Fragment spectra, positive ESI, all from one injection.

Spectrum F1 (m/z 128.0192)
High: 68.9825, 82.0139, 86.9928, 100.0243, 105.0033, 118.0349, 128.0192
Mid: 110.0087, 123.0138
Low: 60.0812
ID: Likely magnesium adduct ion: MgC3H6NO3+. (p = 0.73). tR 14 s.

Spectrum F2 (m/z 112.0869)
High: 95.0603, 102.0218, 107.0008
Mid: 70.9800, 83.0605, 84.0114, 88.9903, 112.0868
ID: Tentatively Histamine, NCCc1c[nH]cn1 (C5H9N3, [M+H]+). Some main peaks are unassigned, so the spectrum may be mixed. tR 14 s.

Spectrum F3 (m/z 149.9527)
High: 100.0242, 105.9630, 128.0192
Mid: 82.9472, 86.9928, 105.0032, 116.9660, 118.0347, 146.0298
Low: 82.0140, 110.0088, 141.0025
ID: Reads as inorganic or metal-containing ion. A better scan would help confirm this. (p = 0.75). tR 14 s.

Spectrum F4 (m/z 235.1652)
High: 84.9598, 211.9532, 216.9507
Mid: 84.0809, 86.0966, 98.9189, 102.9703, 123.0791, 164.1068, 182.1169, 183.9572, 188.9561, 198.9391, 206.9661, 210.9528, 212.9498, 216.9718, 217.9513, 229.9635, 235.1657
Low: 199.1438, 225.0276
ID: Composition C10H23N2O4+; not identified further. A better scan would help confirm this. Some main peaks are unassigned, so the spectrum may be mixed. tR 15 s.

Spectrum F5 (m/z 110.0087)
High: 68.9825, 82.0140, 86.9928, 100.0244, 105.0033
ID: Likely magnesium adduct ion: MgC3H4NO2+. (p = 0.97). tR 16 s.

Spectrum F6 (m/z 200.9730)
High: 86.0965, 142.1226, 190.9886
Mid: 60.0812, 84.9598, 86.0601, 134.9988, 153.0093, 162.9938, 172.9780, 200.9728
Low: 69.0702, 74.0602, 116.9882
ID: Likely calcium adduct ion: CaC8H3NO3+. A better scan would help confirm this. (p = 0.91). tR 16 s.

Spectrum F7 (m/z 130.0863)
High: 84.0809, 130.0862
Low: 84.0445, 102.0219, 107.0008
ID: Tentatively Pipecolic acid, O=C(O)C1CCCCN1 (C6H11NO2, [M+H]+). (p = 0.61). tR 17 s.
Structure candidates for C6H11NO2 [M+H]+, most likely first: Pipecolic acid, O=C(O)C1CCCCN1 (0.61) | not listed (0.39)
Annotated peaks: 84.0445: C4H6NO+ loss of C2H6O | 84.0809: C5H10N+ loss of CH2O2 | 130.0862: precursor

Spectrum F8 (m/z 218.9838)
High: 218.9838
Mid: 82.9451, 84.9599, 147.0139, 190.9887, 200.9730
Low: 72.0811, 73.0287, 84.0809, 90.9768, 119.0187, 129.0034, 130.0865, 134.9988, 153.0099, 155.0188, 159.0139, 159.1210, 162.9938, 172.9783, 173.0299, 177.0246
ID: Reads as inorganic or metal-containing ion. A better scan would help confirm this. (p = 0.78). tR 17 s.

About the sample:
Source given for the study: environmental samples
Mass spectrometer: Q Exactive
Preparation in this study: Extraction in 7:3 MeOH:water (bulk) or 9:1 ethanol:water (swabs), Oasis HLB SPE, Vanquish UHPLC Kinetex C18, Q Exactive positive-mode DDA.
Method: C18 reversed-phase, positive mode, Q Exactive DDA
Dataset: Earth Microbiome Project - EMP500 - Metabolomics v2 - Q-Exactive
